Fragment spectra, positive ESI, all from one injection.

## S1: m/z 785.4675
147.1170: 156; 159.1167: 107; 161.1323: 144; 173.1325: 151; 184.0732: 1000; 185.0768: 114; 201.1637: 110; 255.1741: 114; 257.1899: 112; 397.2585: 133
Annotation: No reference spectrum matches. Formula: undetermined. Fragments with one fitting formula: 173.1325 C13H17+, 161.1323 C12H17+, 159.1167 C12H15+, 147.1170 C11H15+. It comes off at 7.8 min.

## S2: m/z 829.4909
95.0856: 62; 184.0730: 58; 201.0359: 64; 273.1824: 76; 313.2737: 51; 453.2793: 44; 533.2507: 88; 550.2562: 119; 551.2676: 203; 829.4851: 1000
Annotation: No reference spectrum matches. Formula: undetermined. Fragments with one fitting formula: 95.0856 C7H11+. It comes off at 7.9 min.

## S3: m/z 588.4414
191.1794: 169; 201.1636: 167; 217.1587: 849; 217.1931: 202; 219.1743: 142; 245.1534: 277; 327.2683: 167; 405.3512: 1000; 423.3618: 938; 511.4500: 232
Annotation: Likely formula C39H54O3 ([M+NH4]+, ion C39H58NO3+). Confidence 0.82. It comes off at 8.3 min.
Assigned peaks: 191.1794 C14H23+; 201.1636 C15H21+; 217.1587 C15H21O+; 219.1743 C15H23O+; 245.1534 C16H21O2+; 327.2683 C23H35O+; 405.3512 C30H45+; 423.3618 C30H47O+

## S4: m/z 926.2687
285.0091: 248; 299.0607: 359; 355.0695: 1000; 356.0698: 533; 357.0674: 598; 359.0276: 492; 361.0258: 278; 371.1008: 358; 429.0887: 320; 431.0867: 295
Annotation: Reads as siloxane background ion. Confidence 0.95. It comes off at 8.4 min.

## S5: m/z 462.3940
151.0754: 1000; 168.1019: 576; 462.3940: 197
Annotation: [M+H]+ of C29H51NO3; a weak lead is CCCCCCCCCCCCCCCCCCCC(=O)NCCc1ccc(O)c(OC)c1 or something close to it. The candidate was generated in silico. Likely class: Phenols. Confidence 0.55. It comes off at 8.5 min.
Chance of each structure for C29H51NO3 [M+H]+: CCCCCCCCCCCCCCCCCCCC(=O)NCCc1ccc(O)c(OC)c1 (in silico) 55%; something else 45%
Assigned peaks: 151.0754 C9H11O2+; 168.1019 C9H14NO2+; 462.3940 C29H52NO3+ (precursor)

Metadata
Sample origin: Hylodesmum glutinosum
Mass spectrometer: Orbitrap Fusion
Setting: botanical garden, adult live plants
Dataset: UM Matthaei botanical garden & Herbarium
Tags: Plant peptides
